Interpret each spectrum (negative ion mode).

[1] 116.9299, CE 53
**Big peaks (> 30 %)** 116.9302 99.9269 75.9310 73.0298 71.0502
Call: Likely inorganic or metal-containing ion. A better scan would help confirm this. The spectrum may be mixed. Observed at 1009 s.

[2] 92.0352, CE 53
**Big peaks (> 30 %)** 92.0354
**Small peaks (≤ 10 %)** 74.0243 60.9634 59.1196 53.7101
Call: Ion formula probably C2H6NO3-. A better scan would help confirm this. Observed at 1011 s.

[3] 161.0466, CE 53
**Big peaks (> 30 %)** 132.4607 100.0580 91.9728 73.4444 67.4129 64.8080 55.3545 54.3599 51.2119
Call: Ion formula probably C7H5N4O-. This ion alone may not settle the call. Some main peaks are unassigned, so the spectrum may be mixed. Observed at 1012 s.

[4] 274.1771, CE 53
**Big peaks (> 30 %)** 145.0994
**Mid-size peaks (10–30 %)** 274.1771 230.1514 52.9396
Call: Ion formula probably C12H24N3O4-. Observed at 1012 s.
Peaks: 145.0994 = C6H13N2O2-; 230.1514 = C10H20N3O3- loss of C2H4O; 274.1771 = precursor

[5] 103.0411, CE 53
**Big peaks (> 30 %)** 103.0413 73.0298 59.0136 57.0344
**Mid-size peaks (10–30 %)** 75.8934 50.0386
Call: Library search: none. No formula scored well. Neutral losses: CH2O to 73.0298. Observed at 1014 s.

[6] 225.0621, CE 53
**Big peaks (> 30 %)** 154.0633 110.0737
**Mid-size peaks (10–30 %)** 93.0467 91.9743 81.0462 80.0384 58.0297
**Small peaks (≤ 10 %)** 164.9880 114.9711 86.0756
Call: Ion formula probably C8H9N4O4-. This ion alone may not settle the call. The spectrum may be mixed. Observed at 1015 s.
Peaks: 58.0297 = C2H4NO-; 80.0384 = C4H4N2-•; 81.0462 = C4H5N2-; 93.0467 = C5H5N2-; 110.0737 = C5H8N3-; 154.0633 = C6H8N3O2- loss of C2HNO2

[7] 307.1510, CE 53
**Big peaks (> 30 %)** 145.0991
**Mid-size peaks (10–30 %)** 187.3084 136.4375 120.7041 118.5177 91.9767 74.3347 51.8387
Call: Ion formula probably C12H23N2O7-. A better scan would help confirm this. Some main peaks are unassigned, so the spectrum may be mixed. Observed at 1015 s.

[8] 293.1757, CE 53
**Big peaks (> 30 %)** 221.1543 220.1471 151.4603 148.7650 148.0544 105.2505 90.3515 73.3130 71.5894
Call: The ion is C17H25O4-. A better scan would help confirm this. Some main peaks are unassigned, so the spectrum may be mixed. Observed at 1015 s.

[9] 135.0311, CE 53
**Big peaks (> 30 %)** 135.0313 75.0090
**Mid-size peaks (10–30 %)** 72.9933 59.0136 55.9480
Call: Ion formula probably C5H3N4O-. A better scan would help confirm this. Some main peaks are unassigned, so the spectrum may be mixed. Observed at 1018 s.

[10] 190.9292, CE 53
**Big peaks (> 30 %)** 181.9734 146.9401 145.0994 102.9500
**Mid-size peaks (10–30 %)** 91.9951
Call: Likely inorganic or metal-containing ion. Observed at 1021 s.

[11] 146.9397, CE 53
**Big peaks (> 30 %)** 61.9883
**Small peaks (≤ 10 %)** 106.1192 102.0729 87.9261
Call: Likely inorganic or metal-containing ion. A better scan would help confirm this. The spectrum may be mixed. Observed at 1021 s.

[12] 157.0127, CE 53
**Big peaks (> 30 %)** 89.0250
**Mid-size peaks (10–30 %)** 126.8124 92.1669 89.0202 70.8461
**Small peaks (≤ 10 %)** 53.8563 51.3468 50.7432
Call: Ion formula probably C5H2N4NaO-. This ion alone may not settle the call. Some main peaks are unassigned, so the spectrum may be mixed. Observed at 1025 s.

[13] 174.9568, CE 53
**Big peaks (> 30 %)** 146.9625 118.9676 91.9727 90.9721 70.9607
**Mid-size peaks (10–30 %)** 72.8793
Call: Likely inorganic or metal-containing ion. A better scan would help confirm this. Observed at 1025 s.

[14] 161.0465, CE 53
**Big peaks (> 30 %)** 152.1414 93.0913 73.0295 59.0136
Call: Ion formula probably C7H5N4O-. This ion alone may not settle the call. Observed at 1028 s.

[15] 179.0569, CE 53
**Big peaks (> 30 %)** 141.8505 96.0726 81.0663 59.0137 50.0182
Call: Ion formula probably C7H7N4O2-. A better scan would help confirm this. Some main peaks are unassigned, so the spectrum may be mixed. Observed at 1028 s.

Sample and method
Species: Rattus norvegicus
MS platform: Thermo Q Exactive Orbitrap
Preparation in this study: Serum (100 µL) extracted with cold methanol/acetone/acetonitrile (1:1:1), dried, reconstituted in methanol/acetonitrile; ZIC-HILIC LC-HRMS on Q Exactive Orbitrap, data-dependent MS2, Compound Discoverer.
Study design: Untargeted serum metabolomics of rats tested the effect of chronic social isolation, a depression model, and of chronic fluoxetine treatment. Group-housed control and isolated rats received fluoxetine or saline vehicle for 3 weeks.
Time: 3 weeks treatment
Health: control (group housed)
Treatment: fluoxetine
Dose: 15 mg/kg/day
Material: serum
Title: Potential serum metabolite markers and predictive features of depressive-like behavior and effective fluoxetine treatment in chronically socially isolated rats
